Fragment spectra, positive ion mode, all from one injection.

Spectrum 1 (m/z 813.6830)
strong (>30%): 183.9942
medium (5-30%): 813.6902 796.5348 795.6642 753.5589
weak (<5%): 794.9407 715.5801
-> Tentative composition C47H94N2O6P+. A better scan would help confirm this. Eluted at 24.0 min.

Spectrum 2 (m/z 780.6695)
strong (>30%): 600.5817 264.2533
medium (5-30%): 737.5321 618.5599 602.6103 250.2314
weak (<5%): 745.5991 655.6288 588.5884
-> Likely formula C47H91NO8 ([M+H-H2O]+, ion C47H90NO7+). Class: Sphingolipids. A better scan would help confirm this. Eluted at 24.0 min.
Peaks:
m/z 618.5599 C40H74O4+•
m/z 600.5817 C41H76O2+•

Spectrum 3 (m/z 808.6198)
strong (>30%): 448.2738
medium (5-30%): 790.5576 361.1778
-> Ion formula C47H87NO7P+; adduct and structure open. A better scan would help confirm this. Eluted at 24.0 min.
Peaks:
m/z 448.2738 C26H41O4P+•
m/z 361.1778 C17H30O6P+

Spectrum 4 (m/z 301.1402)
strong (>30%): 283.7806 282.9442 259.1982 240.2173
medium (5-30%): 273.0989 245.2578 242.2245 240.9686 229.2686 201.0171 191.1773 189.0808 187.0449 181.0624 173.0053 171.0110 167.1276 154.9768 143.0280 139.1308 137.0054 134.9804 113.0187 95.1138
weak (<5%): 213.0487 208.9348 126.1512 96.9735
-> Ion formula C16H22NaO4+; adduct and structure open. Another ion of the same compound would help confirm this. Eluted at 24.1 min.

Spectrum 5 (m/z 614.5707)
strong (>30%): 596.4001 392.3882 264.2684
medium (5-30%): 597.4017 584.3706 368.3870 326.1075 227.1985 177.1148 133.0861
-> Ion formula C37H76NO5+; adduct and structure open. A better scan would help confirm this. Eluted at 24.2 min.

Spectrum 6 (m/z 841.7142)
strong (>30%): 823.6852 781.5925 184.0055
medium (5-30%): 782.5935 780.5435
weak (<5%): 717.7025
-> Ion formula C49H98N2O6P+; adduct and structure open. A better scan would help confirm this. Eluted at 24.3 min.

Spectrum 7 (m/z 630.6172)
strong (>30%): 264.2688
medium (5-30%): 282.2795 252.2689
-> Tentatively the lipid Cer 42:2;O2 (C42H81NO3, [M+H-H2O]+). Eluted at 24.4 min.
Peaks:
m/z 282.2795 C18H36NO+
m/z 264.2688 C18H34N+
m/z 252.2689 C17H34N+

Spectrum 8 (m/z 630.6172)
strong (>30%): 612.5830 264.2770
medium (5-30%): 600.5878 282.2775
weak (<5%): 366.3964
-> Likely the lipid Cer 42:2;O2 (C42H81NO3, [M+H-H2O]+). A better scan would help confirm this. Eluted at 24.4 min.
Peaks:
m/z 612.5830 C42H76O2+•

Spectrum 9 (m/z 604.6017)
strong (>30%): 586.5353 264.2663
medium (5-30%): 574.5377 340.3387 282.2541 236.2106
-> Tentative composition C40H78NO2+. Some main peaks are unassigned, so the spectrum may be mixed. Eluted at 24.4 min.

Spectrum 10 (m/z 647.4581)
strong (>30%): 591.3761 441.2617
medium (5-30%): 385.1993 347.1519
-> Ion formula C42H64O3P+; adduct and structure open. A better scan would help confirm this. Some main peaks are unassigned, so the spectrum may be mixed. Eluted at 24.5 min.

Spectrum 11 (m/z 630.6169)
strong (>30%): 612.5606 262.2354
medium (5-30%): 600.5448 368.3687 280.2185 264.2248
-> Tentative composition C42H80NO2+. A better scan would help confirm this. Some main peaks are unassigned, so the spectrum may be mixed. Eluted at 24.5 min.

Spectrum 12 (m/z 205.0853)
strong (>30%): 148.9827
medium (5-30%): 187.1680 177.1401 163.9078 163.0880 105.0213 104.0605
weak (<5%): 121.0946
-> Ion formula C12H13O3+; adduct and structure open. May be an in-source fragment. Some main peaks are unassigned, so the spectrum may be mixed. Eluted at 24.6 min.

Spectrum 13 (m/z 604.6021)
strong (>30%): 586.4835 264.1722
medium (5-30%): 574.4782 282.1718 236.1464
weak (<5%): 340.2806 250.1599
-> Ion formula C40H78NO2+; adduct and structure open. A better scan would help confirm this. Some main peaks are unassigned, so the spectrum may be mixed. Eluted at 24.6 min.

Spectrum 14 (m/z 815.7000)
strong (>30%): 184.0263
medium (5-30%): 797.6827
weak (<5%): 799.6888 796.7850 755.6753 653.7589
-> Tentative composition C47H96N2O6P+. Eluted at 24.7 min.

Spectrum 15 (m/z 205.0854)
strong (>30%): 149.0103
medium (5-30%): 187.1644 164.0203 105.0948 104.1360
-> Tentative composition C12H13O3+. A better scan would help confirm this. Some main peaks are unassigned, so the spectrum may be mixed. Eluted at 24.7 min.

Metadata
Sample origin: Homo sapiens
Mass spectrometer: LTQ Velos ETD
Preparation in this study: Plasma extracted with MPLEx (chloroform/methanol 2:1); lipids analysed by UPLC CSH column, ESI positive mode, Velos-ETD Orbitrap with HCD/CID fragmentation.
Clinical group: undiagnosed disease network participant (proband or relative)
Material: blood plasma
Method: LC-MS/MS lipidomics, positive mode
Data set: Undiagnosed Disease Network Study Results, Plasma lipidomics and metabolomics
